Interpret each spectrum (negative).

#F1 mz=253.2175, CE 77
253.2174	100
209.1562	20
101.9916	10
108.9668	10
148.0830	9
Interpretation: Likely formula C16H30O2 ([M-H]-, ion C16H29O2-). Eluted at 5.6 min.

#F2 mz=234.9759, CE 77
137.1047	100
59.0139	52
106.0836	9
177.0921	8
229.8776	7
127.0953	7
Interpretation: Reads as inorganic or metal-containing ion. This scan alone may not settle the call. (p = 0.78) The spectrum may be mixed. Eluted at 5.7 min.

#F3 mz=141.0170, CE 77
59.0139	100 [C2H3O2-]
Interpretation: Tentative composition C4H6NaO4-. This ion alone may not settle the call. (p = 0.78). Eluted at 5.7 min.

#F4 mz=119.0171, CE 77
119.0172	100 [C4H7O2S- precursor]
76.9702	62 [CHO2S-]
60.9756	12 [CHOS-]
53.9249	8
Interpretation: Tentative composition C4H7O2S-. This scan alone may not settle the call. (p = 0.90). Eluted at 5.7 min.

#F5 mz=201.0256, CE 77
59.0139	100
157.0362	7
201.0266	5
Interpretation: Tentative formulas, best first: C5H13O4S2- (53% of fragment height). Eluted at 5.7 min.

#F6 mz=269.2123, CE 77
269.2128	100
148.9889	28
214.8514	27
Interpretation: Composition C16H29O3-; not identified further. This scan alone may not settle the call. Eluted at 5.7 min.

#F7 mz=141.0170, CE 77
59.0139	100 [C2H3O2-]
Interpretation: Tentative composition C4H6NaO4-. This ion alone may not settle the call. (p = 0.89). Eluted at 5.7 min.

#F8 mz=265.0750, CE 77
59.0140	100 [C2H3O2-]
82.0123	14
191.2216	13
61.9445	12
Interpretation: Likely formula C10H18O6S ([M-H]-, ion C10H17O6S-). This scan alone may not settle the call. (p = 0.70). Eluted at 5.7 min.

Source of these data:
Sample origin: Escherichia coli
Instrument: Thermo Orbitrap Exploris 240
Sample metadata: time: 0 h; material: bacterial cell pellet; strain: clinical isolate; dose: 4x MIC
Dataset: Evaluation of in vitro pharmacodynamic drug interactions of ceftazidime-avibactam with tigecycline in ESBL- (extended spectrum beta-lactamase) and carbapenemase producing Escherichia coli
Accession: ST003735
